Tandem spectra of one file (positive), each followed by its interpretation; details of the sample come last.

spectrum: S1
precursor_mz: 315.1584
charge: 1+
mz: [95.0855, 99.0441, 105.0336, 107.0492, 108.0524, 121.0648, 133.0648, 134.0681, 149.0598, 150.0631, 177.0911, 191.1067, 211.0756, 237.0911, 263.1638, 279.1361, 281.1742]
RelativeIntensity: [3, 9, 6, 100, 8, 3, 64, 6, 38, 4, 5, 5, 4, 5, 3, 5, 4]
ann: [null, "C5H7O2+", "C7H5O+", "C7H7O+", null, null, "C9H9O+ loss of C10H14O3", null, "C9H9O2+ loss of C10H14O2", null, "C11H13O2+ loss of C8H10O2", "C12H15O2+ loss of C7H8O2", null, "C16H13O2+ loss of C3H10O2", null, null, null]
-> [M+H]+ of C19H22O4; best candidate, uncertain: Platyphyllonol, O=C(CCc1ccc(O)cc1)CC(O)CCc1ccc(O)cc1. Eluted at 2.4 min.
Ranked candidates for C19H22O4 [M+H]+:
Platyphyllonol, O=C(CCc1ccc(O)cc1)CC(O)CCc1ccc(O)cc1, p=0.53
something else, p=0.47

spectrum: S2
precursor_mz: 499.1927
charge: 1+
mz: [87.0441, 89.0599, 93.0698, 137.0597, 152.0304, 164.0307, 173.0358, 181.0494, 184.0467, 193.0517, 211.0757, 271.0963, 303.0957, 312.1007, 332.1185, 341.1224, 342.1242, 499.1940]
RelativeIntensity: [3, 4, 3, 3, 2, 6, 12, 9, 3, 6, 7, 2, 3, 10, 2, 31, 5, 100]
ann: ["C4H7O2+", "C4H9O2+", "C7H9+", "C8H9O2+", null, null, null, "C9H9O4+", null, null, "C14H11O2+", "C16H15O4+", null, "C18H16O5+•", null, null, null, "C25H32NaO9+ precursor"]
-> Tentative composition C25H32NaO9+. Eluted at 2.4 min.

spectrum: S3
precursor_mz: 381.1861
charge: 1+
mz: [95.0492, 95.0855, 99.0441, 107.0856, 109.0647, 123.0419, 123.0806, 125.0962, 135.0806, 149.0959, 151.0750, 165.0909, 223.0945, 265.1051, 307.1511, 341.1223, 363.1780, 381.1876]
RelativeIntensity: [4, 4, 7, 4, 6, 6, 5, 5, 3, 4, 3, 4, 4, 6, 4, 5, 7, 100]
ann: ["C6H7O+", "C7H11+", "C5H7O2+", "C8H11+", "C7H9O+", "C5H8NaO2+", null, null, "C9H11O+", "C10H13O+", "C9H11O2+", "C10H13O2+", "C10H16NaO4+ loss of C8H14O3", "C12H18NaO5+ loss of C6H12O2", "C15H24NaO5+ loss of C3H6O2", null, "C18H28NaO6+ loss of H2O", "C18H30NaO7+ precursor"]
-> Likely formula C18H30O7 ([M+Na]+, ion C18H30NaO7+). Eluted at 2.4 min.

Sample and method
Source: Homo sapiens
Instrument: Q Exactive
Sample: method: C18 reverse phase, positive ESI, Q Exactive; material: arm skin swab; extract: ethanol-water (9:1); time: day 3
Keywords: SEED, untargeted metabolomics, fecal
